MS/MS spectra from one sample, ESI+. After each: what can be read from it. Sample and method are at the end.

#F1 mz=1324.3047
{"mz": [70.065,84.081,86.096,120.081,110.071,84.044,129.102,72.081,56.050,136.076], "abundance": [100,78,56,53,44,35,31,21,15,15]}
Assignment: By mass alone: 136.076 C8H10NO+, 129.102 C6H13N2O+, 120.081 C8H10N+, 110.071 C5H8N3+, 86.096 C5H12N+, 84.081 C5H10N+, 84.044 C4H6NO+, 72.081 C4H10N+, 70.065 C4H8N+, 56.050 C3H6N+. Often a marker: 120.081 (phenylalanine immonium), 110.071 (histidine immonium), 86.096 (leucine or isoleucine immonium); isomers are possible. No confident formula. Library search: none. Retention 4.8 min.

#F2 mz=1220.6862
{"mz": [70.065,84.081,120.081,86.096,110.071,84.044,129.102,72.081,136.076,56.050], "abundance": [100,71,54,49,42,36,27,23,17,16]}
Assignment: By mass alone: 136.076 C8H10NO+, 129.102 C6H13N2O+, 120.081 C8H10N+, 110.071 C5H8N3+, 86.096 C5H12N+, 84.081 C5H10N+, 84.044 C4H6NO+, 72.081 C4H10N+, 70.065 C4H8N+, 56.050 C3H6N+. Often a marker: 136.076 (tyrosine immonium), 120.081 (phenylalanine immonium), 110.071 (histidine immonium); isomers are possible. No confident formula. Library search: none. Retention 4.9 min.

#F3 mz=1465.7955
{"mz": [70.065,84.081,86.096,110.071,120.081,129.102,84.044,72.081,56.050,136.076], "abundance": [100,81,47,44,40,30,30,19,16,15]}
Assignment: By mass alone: 136.076 C8H10NO+, 129.102 C6H13N2O+, 120.081 C8H10N+, 110.071 C5H8N3+, 86.096 C5H12N+, 84.081 C5H10N+, 84.044 C4H6NO+, 72.081 C4H10N+, 70.065 C4H8N+, 56.050 C3H6N+. Often a marker: 136.076 (tyrosine immonium), 120.081 (phenylalanine immonium), 110.071 (histidine immonium); isomers are possible. No confident formula. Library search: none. Retention 5.1 min.

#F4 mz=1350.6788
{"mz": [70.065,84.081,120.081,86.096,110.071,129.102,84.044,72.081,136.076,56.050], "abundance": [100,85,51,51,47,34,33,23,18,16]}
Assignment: By mass alone: 136.076 C8H10NO+, 129.102 C6H13N2O+, 120.081 C8H10N+, 110.071 C5H8N3+, 86.096 C5H12N+, 84.081 C5H10N+, 84.044 C4H6NO+, 72.081 C4H10N+, 70.065 C4H8N+, 56.050 C3H6N+. Often a marker: 136.076 (tyrosine immonium), 120.081 (phenylalanine immonium), 110.071 (histidine immonium); isomers are possible. No confident formula. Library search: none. Retention 5.0 min.

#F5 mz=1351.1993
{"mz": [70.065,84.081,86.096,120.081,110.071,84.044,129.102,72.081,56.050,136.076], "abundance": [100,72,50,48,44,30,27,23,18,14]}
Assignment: By mass alone: 136.076 C8H10NO+, 129.102 C6H13N2O+, 120.081 C8H10N+, 110.071 C5H8N3+, 86.096 C5H12N+, 84.081 C5H10N+, 84.044 C4H6NO+, 72.081 C4H10N+, 70.065 C4H8N+, 56.050 C3H6N+. Often a marker: 120.081 (phenylalanine immonium), 110.071 (histidine immonium), 86.096 (leucine or isoleucine immonium); isomers are possible. No confident formula. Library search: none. Retention 5.1 min.

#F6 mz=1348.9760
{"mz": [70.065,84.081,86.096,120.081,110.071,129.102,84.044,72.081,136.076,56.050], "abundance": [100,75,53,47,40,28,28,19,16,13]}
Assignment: By mass alone: 136.076 C8H10NO+, 129.102 C6H13N2O+, 120.081 C8H10N+, 110.071 C5H8N3+, 86.096 C5H12N+, 84.081 C5H10N+, 84.044 C4H6NO+, 72.081 C4H10N+, 70.065 C4H8N+, 56.050 C3H6N+. Often a marker: 136.076 (tyrosine immonium), 120.081 (phenylalanine immonium), 110.071 (histidine immonium); isomers are possible. No confident formula. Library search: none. Retention 4.8 min.

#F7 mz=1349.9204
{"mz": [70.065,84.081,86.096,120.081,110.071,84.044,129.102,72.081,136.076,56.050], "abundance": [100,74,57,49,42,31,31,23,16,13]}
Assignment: By mass alone: 136.076 C8H10NO+, 129.102 C6H13N2O+, 120.081 C8H10N+, 110.071 C5H8N3+, 86.096 C5H12N+, 84.081 C5H10N+, 84.044 C4H6NO+, 72.081 C4H10N+, 70.065 C4H8N+, 56.050 C3H6N+. Often a marker: 136.076 (tyrosine immonium), 120.081 (phenylalanine immonium), 110.071 (histidine immonium); isomers are possible. No confident formula. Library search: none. Retention 5.0 min.

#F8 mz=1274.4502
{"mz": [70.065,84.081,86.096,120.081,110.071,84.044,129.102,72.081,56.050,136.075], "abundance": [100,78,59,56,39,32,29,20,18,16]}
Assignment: By mass alone: 136.075 C8H10NO+, 129.102 C6H13N2O+, 120.081 C8H10N+, 110.071 C5H8N3+, 86.096 C5H12N+, 84.081 C5H10N+, 84.044 C4H6NO+, 72.081 C4H10N+, 70.065 C4H8N+, 56.050 C3H6N+. Often a marker: 136.075 (tyrosine immonium), 120.081 (phenylalanine immonium), 110.071 (histidine immonium); isomers are possible. No confident formula. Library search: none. Retention 4.9 min.

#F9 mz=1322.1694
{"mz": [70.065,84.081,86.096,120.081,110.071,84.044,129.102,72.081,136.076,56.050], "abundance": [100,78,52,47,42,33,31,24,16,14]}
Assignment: By mass alone: 136.076 C8H10NO+, 129.102 C6H13N2O+, 120.081 C8H10N+, 110.071 C5H8N3+, 86.096 C5H12N+, 84.081 C5H10N+, 84.044 C4H6NO+, 72.081 C4H10N+, 70.065 C4H8N+, 56.050 C3H6N+. Often a marker: 136.076 (tyrosine immonium), 120.081 (phenylalanine immonium), 110.071 (histidine immonium); isomers are possible. No confident formula. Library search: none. Retention 4.9 min.

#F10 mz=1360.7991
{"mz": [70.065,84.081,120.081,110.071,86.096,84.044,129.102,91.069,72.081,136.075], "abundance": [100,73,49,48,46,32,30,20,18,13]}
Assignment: By mass alone: 136.075 C8H10NO+, 129.102 C6H13N2O+, 120.081 C8H10N+, 110.071 C5H8N3+, 86.096 C5H12N+, 84.081 C5H10N+, 84.044 C4H6NO+, 72.081 C4H10N+, 70.065 C4H8N+. Often a marker: 120.081 (phenylalanine immonium), 110.071 (histidine immonium), 86.096 (leucine or isoleucine immonium); isomers are possible. No confident formula. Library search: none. Retention 4.9 min.

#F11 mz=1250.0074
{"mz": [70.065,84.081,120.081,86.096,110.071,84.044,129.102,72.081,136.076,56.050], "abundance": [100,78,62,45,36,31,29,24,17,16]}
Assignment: By mass alone: 136.076 C8H10NO+, 129.102 C6H13N2O+, 120.081 C8H10N+, 110.071 C5H8N3+, 86.096 C5H12N+, 84.081 C5H10N+, 84.044 C4H6NO+, 72.081 C4H10N+, 70.065 C4H8N+, 56.050 C3H6N+. Often a marker: 136.076 (tyrosine immonium), 120.081 (phenylalanine immonium), 110.071 (histidine immonium); isomers are possible. No confident formula. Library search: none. Retention 5.0 min.

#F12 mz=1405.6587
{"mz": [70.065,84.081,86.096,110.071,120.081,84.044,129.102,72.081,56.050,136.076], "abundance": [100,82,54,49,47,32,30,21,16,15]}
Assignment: By mass alone: 136.076 C8H10NO+, 129.102 C6H13N2O+, 120.081 C8H10N+, 110.071 C5H8N3+, 86.096 C5H12N+, 84.081 C5H10N+, 84.044 C4H6NO+, 72.081 C4H10N+, 70.065 C4H8N+, 56.050 C3H6N+. Often a marker: 120.081 (phenylalanine immonium), 110.071 (histidine immonium), 86.096 (leucine or isoleucine immonium); isomers are possible. No confident formula. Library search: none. Retention 4.8 min.

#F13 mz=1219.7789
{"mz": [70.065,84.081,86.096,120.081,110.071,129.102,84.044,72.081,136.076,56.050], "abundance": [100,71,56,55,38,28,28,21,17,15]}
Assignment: By mass alone: 136.076 C8H10NO+, 129.102 C6H13N2O+, 120.081 C8H10N+, 110.071 C5H8N3+, 86.096 C5H12N+, 84.081 C5H10N+, 84.044 C4H6NO+, 72.081 C4H10N+, 70.065 C4H8N+, 56.050 C3H6N+. Often a marker: 136.076 (tyrosine immonium), 120.081 (phenylalanine immonium), 110.071 (histidine immonium); isomers are possible. No confident formula. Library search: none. Retention 4.7 min.

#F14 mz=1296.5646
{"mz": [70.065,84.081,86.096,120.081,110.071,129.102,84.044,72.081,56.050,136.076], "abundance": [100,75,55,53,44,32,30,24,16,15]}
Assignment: By mass alone: 136.076 C8H10NO+, 129.102 C6H13N2O+, 120.081 C8H10N+, 110.071 C5H8N3+, 86.096 C5H12N+, 84.081 C5H10N+, 84.044 C4H6NO+, 72.081 C4H10N+, 70.065 C4H8N+, 56.050 C3H6N+. Often a marker: 136.076 (tyrosine immonium), 120.081 (phenylalanine immonium), 110.071 (histidine immonium); isomers are possible. No confident formula. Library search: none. Retention 4.8 min.

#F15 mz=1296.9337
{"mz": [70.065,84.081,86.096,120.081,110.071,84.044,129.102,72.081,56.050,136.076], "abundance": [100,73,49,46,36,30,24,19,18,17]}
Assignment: By mass alone: 136.076 C8H10NO+, 129.102 C6H13N2O+, 120.081 C8H10N+, 110.071 C5H8N3+, 86.096 C5H12N+, 84.081 C5H10N+, 84.044 C4H6NO+, 72.081 C4H10N+, 70.065 C4H8N+, 56.050 C3H6N+. Often a marker: 136.076 (tyrosine immonium), 120.081 (phenylalanine immonium), 110.071 (histidine immonium); isomers are possible. No confident formula. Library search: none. Retention 5.0 min.

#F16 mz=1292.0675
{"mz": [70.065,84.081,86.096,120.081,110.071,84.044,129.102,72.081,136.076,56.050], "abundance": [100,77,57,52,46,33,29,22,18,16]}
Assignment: By mass alone: 136.076 C8H10NO+, 129.102 C6H13N2O+, 120.081 C8H10N+, 110.071 C5H8N3+, 86.096 C5H12N+, 84.081 C5H10N+, 84.044 C4H6NO+, 72.081 C4H10N+, 70.065 C4H8N+, 56.050 C3H6N+. Often a marker: 136.076 (tyrosine immonium), 120.081 (phenylalanine immonium), 110.071 (histidine immonium); isomers are possible. No confident formula. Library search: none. Retention 4.9 min.

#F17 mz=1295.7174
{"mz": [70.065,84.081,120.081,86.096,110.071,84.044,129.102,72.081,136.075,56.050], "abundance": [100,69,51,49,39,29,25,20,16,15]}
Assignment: By mass alone: 136.075 C8H10NO+, 129.102 C6H13N2O+, 120.081 C8H10N+, 110.071 C5H8N3+, 86.096 C5H12N+, 84.081 C5H10N+, 84.044 C4H6NO+, 72.081 C4H10N+, 70.065 C4H8N+, 56.050 C3H6N+. Often a marker: 136.075 (tyrosine immonium), 120.081 (phenylalanine immonium), 110.071 (histidine immonium); isomers are possible. No confident formula. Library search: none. Retention 5.1 min.

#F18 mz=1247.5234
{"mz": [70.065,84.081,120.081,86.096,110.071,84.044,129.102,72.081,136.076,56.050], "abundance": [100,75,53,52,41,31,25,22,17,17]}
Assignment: By mass alone: 136.076 C8H10NO+, 129.102 C6H13N2O+, 120.081 C8H10N+, 110.071 C5H8N3+, 86.096 C5H12N+, 84.081 C5H10N+, 84.044 C4H6NO+, 72.081 C4H10N+, 70.065 C4H8N+, 56.050 C3H6N+. Often a marker: 136.076 (tyrosine immonium), 120.081 (phenylalanine immonium), 110.071 (histidine immonium); isomers are possible. No confident formula. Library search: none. Retention 4.8 min.

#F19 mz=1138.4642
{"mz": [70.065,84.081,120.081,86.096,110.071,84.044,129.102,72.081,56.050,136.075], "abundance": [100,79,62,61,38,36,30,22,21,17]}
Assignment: By mass alone: 136.075 C8H10NO+, 129.102 C6H13N2O+, 120.081 C8H10N+, 110.071 C5H8N3+, 86.096 C5H12N+, 84.081 C5H10N+, 84.044 C4H6NO+, 72.081 C4H10N+, 70.065 C4H8N+, 56.050 C3H6N+. Often a marker: 136.075 (tyrosine immonium), 120.081 (phenylalanine immonium), 110.071 (histidine immonium); isomers are possible. No confident formula. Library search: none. Retention 4.9 min.

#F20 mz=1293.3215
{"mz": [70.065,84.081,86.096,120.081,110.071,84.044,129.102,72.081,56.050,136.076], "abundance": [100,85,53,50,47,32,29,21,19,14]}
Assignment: By mass alone: 136.076 C8H10NO+, 129.102 C6H13N2O+, 120.081 C8H10N+, 110.071 C5H8N3+, 86.096 C5H12N+, 84.081 C5H10N+, 84.044 C4H6NO+, 72.081 C4H10N+, 70.065 C4H8N+, 56.050 C3H6N+. Often a marker: 120.081 (phenylalanine immonium), 110.071 (histidine immonium), 86.096 (leucine or isoleucine immonium); isomers are possible. No confident formula. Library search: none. Retention 5.0 min.

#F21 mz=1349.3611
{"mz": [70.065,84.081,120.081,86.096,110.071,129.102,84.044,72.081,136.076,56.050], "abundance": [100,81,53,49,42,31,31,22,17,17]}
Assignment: By mass alone: 136.076 C8H10NO+, 129.102 C6H13N2O+, 120.081 C8H10N+, 110.071 C5H8N3+, 86.096 C5H12N+, 84.081 C5H10N+, 84.044 C4H6NO+, 72.081 C4H10N+, 70.065 C4H8N+, 56.050 C3H6N+. Often a marker: 136.076 (tyrosine immonium), 120.081 (phenylalanine immonium), 110.071 (histidine immonium); isomers are possible. No confident formula. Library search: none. Retention 5.1 min.

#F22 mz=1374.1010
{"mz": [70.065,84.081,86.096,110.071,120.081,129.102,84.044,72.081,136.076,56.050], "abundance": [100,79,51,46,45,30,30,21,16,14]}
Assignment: By mass alone: 136.076 C8H10NO+, 129.102 C6H13N2O+, 120.081 C8H10N+, 110.071 C5H8N3+, 86.096 C5H12N+, 84.081 C5H10N+, 84.044 C4H6NO+, 72.081 C4H10N+, 70.065 C4H8N+, 56.050 C3H6N+. Often a marker: 136.076 (tyrosine immonium), 120.081 (phenylalanine immonium), 110.071 (histidine immonium); isomers are possible. No confident formula. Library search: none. Retention 4.8 min.

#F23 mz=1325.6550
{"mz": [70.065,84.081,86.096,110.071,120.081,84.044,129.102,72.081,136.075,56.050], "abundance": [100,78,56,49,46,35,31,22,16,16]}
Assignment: By mass alone: 136.075 C8H10NO+, 129.102 C6H13N2O+, 120.081 C8H10N+, 110.071 C5H8N3+, 86.096 C5H12N+, 84.081 C5H10N+, 84.044 C4H6NO+, 72.081 C4H10N+, 70.065 C4H8N+, 56.050 C3H6N+. Often a marker: 136.075 (tyrosine immonium), 120.081 (phenylalanine immonium), 110.071 (histidine immonium); isomers are possible. No confident formula. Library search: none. Retention 4.7 min.

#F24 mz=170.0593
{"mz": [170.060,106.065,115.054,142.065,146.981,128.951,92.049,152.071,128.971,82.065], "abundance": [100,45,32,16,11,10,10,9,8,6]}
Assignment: Ion formula probably C11H8NO+. Retention 2.9 min.

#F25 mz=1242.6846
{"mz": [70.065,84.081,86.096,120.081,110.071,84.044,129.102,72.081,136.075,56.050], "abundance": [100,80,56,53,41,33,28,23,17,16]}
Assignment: By mass alone: 136.075 C8H10NO+, 129.102 C6H13N2O+, 120.081 C8H10N+, 110.071 C5H8N3+, 86.096 C5H12N+, 84.081 C5H10N+, 84.044 C4H6NO+, 72.081 C4H10N+, 70.065 C4H8N+, 56.050 C3H6N+. Often a marker: 136.075 (tyrosine immonium), 120.081 (phenylalanine immonium), 110.071 (histidine immonium); isomers are possible. No confident formula. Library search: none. Retention 4.8 min.

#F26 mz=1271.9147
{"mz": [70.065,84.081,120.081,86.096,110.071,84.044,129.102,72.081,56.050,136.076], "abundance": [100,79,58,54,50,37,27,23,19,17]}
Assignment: By mass alone: 136.076 C8H10NO+, 129.102 C6H13N2O+, 120.081 C8H10N+, 110.071 C5H8N3+, 86.096 C5H12N+, 84.081 C5H10N+, 84.044 C4H6NO+, 72.081 C4H10N+, 70.065 C4H8N+, 56.050 C3H6N+. Often a marker: 136.076 (tyrosine immonium), 120.081 (phenylalanine immonium), 110.071 (histidine immonium); isomers are possible. No confident formula. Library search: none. Retention 4.7 min.

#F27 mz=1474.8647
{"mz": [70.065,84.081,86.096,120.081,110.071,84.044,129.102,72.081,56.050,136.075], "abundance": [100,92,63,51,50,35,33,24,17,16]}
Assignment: By mass alone: 136.075 C8H10NO+, 129.102 C6H13N2O+, 120.081 C8H10N+, 110.071 C5H8N3+, 86.096 C5H12N+, 84.081 C5H10N+, 84.044 C4H6NO+, 72.081 C4H10N+, 70.065 C4H8N+, 56.050 C3H6N+. Often a marker: 136.075 (tyrosine immonium), 120.081 (phenylalanine immonium), 110.071 (histidine immonium); isomers are possible. No confident formula. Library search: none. Retention 5.0 min.

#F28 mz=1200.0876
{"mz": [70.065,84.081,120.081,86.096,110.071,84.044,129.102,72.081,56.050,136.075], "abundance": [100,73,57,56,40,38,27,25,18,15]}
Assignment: By mass alone: 136.075 C8H10NO+, 129.102 C6H13N2O+, 120.081 C8H10N+, 110.071 C5H8N3+, 86.096 C5H12N+, 84.081 C5H10N+, 84.044 C4H6NO+, 72.081 C4H10N+, 70.065 C4H8N+, 56.050 C3H6N+. Often a marker: 136.075 (tyrosine immonium), 120.081 (phenylalanine immonium), 110.071 (histidine immonium); isomers are possible. No confident formula. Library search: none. Retention 4.9 min.

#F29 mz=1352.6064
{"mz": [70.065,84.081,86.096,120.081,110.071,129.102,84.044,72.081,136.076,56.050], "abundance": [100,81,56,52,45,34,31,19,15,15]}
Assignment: By mass alone: 136.076 C8H10NO+, 129.102 C6H13N2O+, 120.081 C8H10N+, 110.071 C5H8N3+, 86.096 C5H12N+, 84.081 C5H10N+, 84.044 C4H6NO+, 72.081 C4H10N+, 70.065 C4H8N+, 56.050 C3H6N+. Often a marker: 136.076 (tyrosine immonium), 120.081 (phenylalanine immonium), 110.071 (histidine immonium); isomers are possible. No confident formula. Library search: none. Retention 5.1 min.

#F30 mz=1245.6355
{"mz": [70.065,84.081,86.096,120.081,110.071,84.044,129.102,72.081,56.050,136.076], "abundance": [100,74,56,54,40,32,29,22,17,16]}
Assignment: By mass alone: 136.076 C8H10NO+, 129.102 C6H13N2O+, 120.081 C8H10N+, 110.071 C5H8N3+, 86.096 C5H12N+, 84.081 C5H10N+, 84.044 C4H6NO+, 72.081 C4H10N+, 70.065 C4H8N+, 56.050 C3H6N+. Often a marker: 136.076 (tyrosine immonium), 120.081 (phenylalanine immonium), 110.071 (histidine immonium); isomers are possible. No confident formula. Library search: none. Retention 4.8 min.

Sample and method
Source: Mus musculus
MS platform: Q Exactive
Sample metadata: extract: 70% methanol; material: blood serum; genotype: wild type
Title: BAAT knockout mouse metabolome
Tags: Mouse, bile acid, BAAT
